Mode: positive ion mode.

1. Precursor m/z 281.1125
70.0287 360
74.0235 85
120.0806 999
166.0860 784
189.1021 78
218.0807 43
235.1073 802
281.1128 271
Tentatively beta-aspartyl-phenylalanine, NC(CC(=O)NC(Cc1ccccc1)C(=O)O)C(=O)O (C13H16N2O5, [M+H]+). Confidence 0.62. It comes off at 8.5 min.
Assigned peaks: 281.1128 = precursor | 235.1073 = C12H15N2O3+ | 218.0807 = C12H12NO3+ | 189.1021 = C11H13N2O+ | 166.0860 = C9H12NO2+ | 120.0806 = C8H10N+ | 74.0235 = C2H4NO2+ | 70.0287 = C3H4NO+
Structure candidates for C13H16N2O5 [M+H]+, most likely first: beta-aspartyl-phenylalanine, NC(CC(=O)NC(Cc1ccccc1)C(=O)O)C(=O)O (0.62) | Asp-Phe, NC(CC(=O)O)C(=O)NC(Cc1ccccc1)C(=O)O (0.05) | other (0.33)

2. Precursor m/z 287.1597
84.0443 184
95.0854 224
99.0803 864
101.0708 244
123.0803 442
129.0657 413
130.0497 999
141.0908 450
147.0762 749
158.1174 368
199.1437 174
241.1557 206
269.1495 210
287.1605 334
Ion C13H23N2O5+, likely [M+H]+ of C13H22N2O5; structure open. Class: Carboxylic acids and derivatives. Confidence 0.81. It comes off at 8.6 min.
Assigned peaks: 287.1605 = precursor | 269.1495 = C13H21N2O4+ | 199.1437 = C10H19N2O2+ | 158.1174 = C8H16NO2+ | 147.0762 = C5H11N2O3+ | 141.0908 = C8H13O2+ | 130.0497 = C5H8NO3+ | 129.0657 = C5H9N2O2+ | 123.0803 = C8H11O+ | 101.0708 = C4H9N2O+ | 99.0803 = C6H11O+ | 95.0854 = C7H11+ | 84.0443 = C4H6NO+

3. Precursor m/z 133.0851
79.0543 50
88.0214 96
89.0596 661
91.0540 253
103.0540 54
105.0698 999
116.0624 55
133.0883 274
Composition C6H13O3+; not identified further. It comes off at 8.6 min.

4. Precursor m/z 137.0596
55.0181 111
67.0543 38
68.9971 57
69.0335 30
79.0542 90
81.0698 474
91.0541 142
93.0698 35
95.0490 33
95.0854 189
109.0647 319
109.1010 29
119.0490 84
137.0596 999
Ion C8H9O2+, likely [M+H]+ of C8H8O2; structure open. Confidence 0.79. It comes off at 8.6 min.
Assigned peaks: 137.0596 = precursor | 119.0490 = C8H7O+ | 109.0647 = C7H9O+ | 95.0490 = C6H7O+ | 93.0698 = C7H9+ | 91.0541 = C7H7+ | 81.0698 = C6H9+ | 79.0542 = C6H7+ | 69.0335 = C4H5O+ | 68.9971 = C3HO2+ | 67.0543 = C5H7+ | 55.0181 = C3H3O+

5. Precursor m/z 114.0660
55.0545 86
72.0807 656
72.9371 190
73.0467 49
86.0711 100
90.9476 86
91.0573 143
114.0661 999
Composition C4H8N3O+; not identified further. A better scan would help confirm this. It comes off at 8.6 min.

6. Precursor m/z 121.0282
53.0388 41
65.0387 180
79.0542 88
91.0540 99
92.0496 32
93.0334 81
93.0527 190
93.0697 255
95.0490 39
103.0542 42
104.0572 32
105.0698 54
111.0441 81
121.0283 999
Composition C7H5O2+; not identified further. It comes off at 8.7 min.

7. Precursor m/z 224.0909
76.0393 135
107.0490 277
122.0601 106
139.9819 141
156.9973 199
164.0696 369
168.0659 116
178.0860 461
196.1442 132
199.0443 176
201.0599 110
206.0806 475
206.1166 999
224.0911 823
Tentative composition C11H14NO4+. Confidence 0.81. It comes off at 8.7 min.
Assigned peaks: 224.0911 = precursor | 206.0806 = C11H12NO3+ | 178.0860 = C10H12NO2+ | 168.0659 = C8H10NO3+ | 164.0696 = C9H10NO2+ | 122.0601 = C7H8NO+ | 107.0490 = C7H7O+ | 76.0393 = C2H6NO2+

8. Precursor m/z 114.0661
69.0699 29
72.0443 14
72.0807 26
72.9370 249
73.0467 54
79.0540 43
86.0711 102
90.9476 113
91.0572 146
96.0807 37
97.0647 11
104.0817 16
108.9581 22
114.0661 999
Composition C4H8N3O+; not identified further. A better scan would help confirm this. It comes off at 8.7 min.

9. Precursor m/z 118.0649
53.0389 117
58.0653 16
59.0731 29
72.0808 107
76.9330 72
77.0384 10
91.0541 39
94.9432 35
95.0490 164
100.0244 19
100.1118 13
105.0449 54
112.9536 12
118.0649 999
Composition C8H8N+; not identified further. It comes off at 8.7 min.

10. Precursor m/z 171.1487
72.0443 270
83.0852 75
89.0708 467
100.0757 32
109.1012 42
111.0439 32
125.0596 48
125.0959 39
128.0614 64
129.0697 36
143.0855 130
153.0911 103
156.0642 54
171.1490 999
Ion C9H19N2O+, likely [M+H]+ of C9H18N2O; structure open. A better scan would help confirm this. Confidence 0.87. It comes off at 8.8 min.
Assigned peaks: 171.1490 = precursor | 125.0959 = C8H13O+ | 109.1012 = C8H13+ | 100.0757 = C5H10NO+ | 89.0708 = C3H9N2O+ | 83.0852 = C6H11+ | 72.0443 = C3H6NO+
Structure candidates for C9H18N2O [M+H]+, most likely first: 3-Cyclohexyl-1,1-dimethylurea, CN(C)C(=O)NC1CCCCC1 (0.13) | other (0.87)

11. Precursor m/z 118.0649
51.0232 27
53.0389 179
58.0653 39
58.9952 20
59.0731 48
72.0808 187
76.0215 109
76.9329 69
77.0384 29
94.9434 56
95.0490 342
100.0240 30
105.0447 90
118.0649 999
Composition C8H8N+; not identified further. It comes off at 8.9 min.

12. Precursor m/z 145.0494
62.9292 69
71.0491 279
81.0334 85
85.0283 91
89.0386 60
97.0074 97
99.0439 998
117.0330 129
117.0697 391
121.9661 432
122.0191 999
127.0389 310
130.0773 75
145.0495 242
Composition C6H9O4+; not identified further. A better scan would help confirm this. It comes off at 8.9 min.

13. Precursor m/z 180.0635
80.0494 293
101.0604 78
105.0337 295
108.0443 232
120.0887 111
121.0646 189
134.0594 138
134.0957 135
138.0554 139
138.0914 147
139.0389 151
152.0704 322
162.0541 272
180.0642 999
Precursor loses H2O to 162.0541. Fragments with one fitting formula: 152.0704 C8H10NO2+, 121.0646 C8H9O+, 108.0443 C6H6NO+, 80.0494 C5H6N+. No confident formula. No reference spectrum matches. It comes off at 8.9 min.

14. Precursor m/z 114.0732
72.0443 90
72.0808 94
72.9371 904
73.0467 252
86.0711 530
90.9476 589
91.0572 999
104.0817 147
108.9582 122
No confident formula. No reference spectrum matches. It comes off at 9.0 min.

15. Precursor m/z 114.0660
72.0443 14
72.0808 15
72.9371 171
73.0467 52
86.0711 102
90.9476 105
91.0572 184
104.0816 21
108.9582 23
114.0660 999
Tentative composition C4H8N3O+. The call may need more than this one scan. It comes off at 9.0 min.

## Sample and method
Species: Homo sapiens
Sample: method: LC-MS/MS positive, data-dependent MS2 setting IE2; material: urine; treatment: nonsmokers
Study: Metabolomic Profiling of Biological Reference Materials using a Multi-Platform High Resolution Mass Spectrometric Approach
